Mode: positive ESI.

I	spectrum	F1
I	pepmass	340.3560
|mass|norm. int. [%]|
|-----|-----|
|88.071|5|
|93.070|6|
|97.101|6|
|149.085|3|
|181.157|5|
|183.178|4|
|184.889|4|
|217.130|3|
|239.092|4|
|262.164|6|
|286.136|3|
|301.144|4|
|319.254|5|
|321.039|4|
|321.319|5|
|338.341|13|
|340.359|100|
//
Best ion formula, uncertain: C22H46NO+. A better scan would help confirm this. Retention 8.4 min.

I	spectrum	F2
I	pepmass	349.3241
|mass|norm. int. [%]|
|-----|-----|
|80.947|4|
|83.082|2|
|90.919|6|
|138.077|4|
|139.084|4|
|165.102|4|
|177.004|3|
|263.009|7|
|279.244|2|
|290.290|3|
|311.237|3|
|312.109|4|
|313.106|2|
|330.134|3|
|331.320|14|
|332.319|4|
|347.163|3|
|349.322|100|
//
Best ion formula, uncertain: C22H41N2O+. A better scan would help confirm this. Retention 8.0 min.

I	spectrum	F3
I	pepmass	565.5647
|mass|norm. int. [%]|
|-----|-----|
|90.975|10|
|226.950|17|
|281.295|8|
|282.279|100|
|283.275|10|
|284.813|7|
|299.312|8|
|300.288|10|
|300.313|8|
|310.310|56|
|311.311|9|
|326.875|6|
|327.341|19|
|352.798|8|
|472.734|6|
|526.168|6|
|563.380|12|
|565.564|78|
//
Best ion formula, uncertain: C36H73N2O2+. Retention 8.8 min.
Candidates for C36H72N2O2 [M+H]+, with the chance of each: N-[2-(hexadecanoylamino)ethyl]octadecanamide, CCCCCCCCCCCCCCCCCC(=O)NCCNC(=O)CCCCCCCCCCCCCCC (0.31); N-[4-(hexadecanoylamino)butyl]hexadecanamide, CCCCCCCCCCCCCCCC(=O)NCCCCNC(=O)CCCCCCCCCCCCCCC (0.09); something else (0.60)

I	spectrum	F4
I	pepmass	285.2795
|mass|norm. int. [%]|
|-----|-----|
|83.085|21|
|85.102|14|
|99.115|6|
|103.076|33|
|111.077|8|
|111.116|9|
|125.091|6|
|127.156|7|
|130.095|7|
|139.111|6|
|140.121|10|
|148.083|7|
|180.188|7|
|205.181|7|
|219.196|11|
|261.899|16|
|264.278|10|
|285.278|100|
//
Best ion formula, uncertain: C18H37O2+. Retention 8.0 min.

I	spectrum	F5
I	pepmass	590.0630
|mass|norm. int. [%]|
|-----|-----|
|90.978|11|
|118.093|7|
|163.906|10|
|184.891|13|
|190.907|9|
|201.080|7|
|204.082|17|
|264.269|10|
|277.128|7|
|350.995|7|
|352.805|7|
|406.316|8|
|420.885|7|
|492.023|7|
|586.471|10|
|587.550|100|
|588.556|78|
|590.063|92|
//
Reads as inorganic or metal-containing ion. A better scan would help confirm this. Retention 8.8 min.

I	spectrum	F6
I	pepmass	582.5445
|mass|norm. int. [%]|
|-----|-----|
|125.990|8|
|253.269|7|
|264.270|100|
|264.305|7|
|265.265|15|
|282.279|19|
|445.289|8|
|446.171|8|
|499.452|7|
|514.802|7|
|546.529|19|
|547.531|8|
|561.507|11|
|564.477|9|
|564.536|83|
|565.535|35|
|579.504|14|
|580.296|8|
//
Probably Cer 36:1;O3, C36H71NO4, as [M+H]+. Retention 8.7 min.

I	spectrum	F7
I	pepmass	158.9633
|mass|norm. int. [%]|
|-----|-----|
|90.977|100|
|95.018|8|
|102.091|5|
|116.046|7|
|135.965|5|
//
Reads as inorganic or metal-containing ion. Retention 8.9 min.

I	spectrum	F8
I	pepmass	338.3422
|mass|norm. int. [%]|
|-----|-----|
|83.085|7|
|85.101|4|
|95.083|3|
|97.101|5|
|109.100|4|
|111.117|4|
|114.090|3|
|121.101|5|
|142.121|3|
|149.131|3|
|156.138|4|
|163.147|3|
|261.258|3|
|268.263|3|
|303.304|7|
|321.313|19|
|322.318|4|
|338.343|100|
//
Ion formula C22H44NO+; adduct and structure open. Class: Fatty Acyls. Retention 8.3 min.

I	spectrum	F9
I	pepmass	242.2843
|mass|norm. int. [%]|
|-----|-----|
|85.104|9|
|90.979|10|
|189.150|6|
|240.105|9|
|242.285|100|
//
Ion formula C16H36N+; adduct and structure open. Retention 8.5 min.

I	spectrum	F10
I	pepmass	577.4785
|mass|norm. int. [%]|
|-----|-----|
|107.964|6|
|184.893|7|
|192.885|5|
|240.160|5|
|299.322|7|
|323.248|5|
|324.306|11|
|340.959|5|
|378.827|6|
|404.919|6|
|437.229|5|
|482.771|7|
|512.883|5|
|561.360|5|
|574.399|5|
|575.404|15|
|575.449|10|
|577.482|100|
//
Best ion formula, uncertain: C36H65O5+. A better scan would help confirm this. Retention 8.9 min.

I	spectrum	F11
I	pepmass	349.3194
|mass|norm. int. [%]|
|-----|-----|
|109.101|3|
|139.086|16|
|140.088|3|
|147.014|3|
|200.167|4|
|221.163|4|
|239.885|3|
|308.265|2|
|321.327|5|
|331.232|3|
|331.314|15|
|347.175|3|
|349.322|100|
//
Best ion formula, uncertain: C22H41N2O+. A better scan would help confirm this. Retention 8.1 min.

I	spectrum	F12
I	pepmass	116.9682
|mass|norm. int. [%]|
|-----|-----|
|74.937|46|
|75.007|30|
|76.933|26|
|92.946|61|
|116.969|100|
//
Reads as inorganic or metal-containing ion. Retention 8.6 min.

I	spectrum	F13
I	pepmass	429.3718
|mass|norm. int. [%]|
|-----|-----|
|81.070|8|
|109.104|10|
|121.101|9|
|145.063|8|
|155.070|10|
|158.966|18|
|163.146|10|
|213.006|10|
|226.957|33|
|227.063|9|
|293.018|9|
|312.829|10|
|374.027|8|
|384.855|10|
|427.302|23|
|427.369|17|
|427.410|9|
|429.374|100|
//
Best ion formula, uncertain: C29H49O2+. A better scan would help confirm this. Some main peaks are unassigned, so the spectrum may be mixed. Retention 8.4 min.

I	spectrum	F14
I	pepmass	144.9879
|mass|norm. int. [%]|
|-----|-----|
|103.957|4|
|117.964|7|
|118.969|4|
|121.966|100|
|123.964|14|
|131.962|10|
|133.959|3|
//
Reads as inorganic or metal-containing ion. Retention 8.6 min.

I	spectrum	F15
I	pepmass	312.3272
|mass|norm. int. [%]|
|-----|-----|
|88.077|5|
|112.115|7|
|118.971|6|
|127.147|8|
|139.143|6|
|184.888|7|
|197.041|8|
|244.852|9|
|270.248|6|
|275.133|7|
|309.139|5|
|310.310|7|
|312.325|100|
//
Ion formula C20H42NO+; adduct and structure open. A better scan would help confirm this. Retention 7.9 min.

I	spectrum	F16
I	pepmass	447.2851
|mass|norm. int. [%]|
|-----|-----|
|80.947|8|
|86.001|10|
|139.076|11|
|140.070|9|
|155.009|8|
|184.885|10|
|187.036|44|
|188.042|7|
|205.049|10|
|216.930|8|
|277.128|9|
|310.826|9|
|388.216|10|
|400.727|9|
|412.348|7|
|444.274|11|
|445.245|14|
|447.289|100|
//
Best ion formula, uncertain: C28H40NaO3+. A better scan would help confirm this. Retention 8.1 min.

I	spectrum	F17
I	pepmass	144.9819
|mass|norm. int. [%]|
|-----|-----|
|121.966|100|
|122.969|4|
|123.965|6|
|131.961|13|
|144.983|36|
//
Reads as inorganic or metal-containing ion. Retention 8.7 min.

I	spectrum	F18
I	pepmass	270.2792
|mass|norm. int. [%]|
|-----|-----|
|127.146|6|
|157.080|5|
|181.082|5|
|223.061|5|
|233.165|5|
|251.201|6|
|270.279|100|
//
Best ion formula, uncertain: C17H36NO+. Retention 8.1 min.

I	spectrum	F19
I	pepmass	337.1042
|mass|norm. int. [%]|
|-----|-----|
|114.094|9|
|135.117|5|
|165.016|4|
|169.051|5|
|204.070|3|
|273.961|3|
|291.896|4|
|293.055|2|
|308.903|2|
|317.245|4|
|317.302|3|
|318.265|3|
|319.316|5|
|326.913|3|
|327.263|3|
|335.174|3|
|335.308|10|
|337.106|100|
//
Best ion formula, uncertain: C18H18NaO5+. A better scan would help confirm this. Retention 8.0 min.

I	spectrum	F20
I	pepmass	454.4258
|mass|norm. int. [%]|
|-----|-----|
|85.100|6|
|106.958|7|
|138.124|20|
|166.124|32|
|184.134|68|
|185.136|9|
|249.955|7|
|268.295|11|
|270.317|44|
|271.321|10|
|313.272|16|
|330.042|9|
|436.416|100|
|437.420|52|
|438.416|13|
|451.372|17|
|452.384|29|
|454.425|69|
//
Ion formula C28H56NO3+; adduct and structure open. A better scan would help confirm this. Retention 8.2 min.

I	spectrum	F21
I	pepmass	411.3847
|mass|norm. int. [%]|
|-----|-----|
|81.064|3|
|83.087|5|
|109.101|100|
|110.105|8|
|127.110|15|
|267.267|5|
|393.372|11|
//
Ion formula C26H51O3+; adduct and structure open. A better scan would help confirm this. Retention 8.2 min.

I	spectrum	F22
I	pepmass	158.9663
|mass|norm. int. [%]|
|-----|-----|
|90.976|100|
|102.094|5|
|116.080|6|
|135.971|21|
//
Reads as inorganic or metal-containing ion. Retention 8.7 min.

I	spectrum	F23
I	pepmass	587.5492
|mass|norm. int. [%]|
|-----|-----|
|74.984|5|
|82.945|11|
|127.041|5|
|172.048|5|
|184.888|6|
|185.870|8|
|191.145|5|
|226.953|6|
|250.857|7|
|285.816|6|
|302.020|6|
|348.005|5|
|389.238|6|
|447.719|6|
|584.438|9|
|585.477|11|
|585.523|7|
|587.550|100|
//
Best ion formula, uncertain: C36H72N2NaO2+. This ion alone may not settle the call. Retention 8.8 min.

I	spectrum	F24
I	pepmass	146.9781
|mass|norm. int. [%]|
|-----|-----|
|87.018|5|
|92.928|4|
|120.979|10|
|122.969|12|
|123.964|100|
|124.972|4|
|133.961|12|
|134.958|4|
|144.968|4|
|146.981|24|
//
Reads as inorganic or metal-containing ion. Retention 8.9 min.

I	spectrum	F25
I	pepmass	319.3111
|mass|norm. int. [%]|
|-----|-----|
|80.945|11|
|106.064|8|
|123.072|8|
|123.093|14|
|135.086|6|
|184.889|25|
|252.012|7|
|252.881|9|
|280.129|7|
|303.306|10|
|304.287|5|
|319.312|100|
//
Best ion formula, uncertain: C21H39N2+. A better scan would help confirm this. Retention 8.7 min.

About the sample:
Source: Homo sapiens
Instrument: impact
Extract: ethanol-water (9:1)
Time: day 24
Method: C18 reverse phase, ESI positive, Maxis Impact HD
Material: feces
Clinical group: healthy
Dataset: Malawi Legume Study
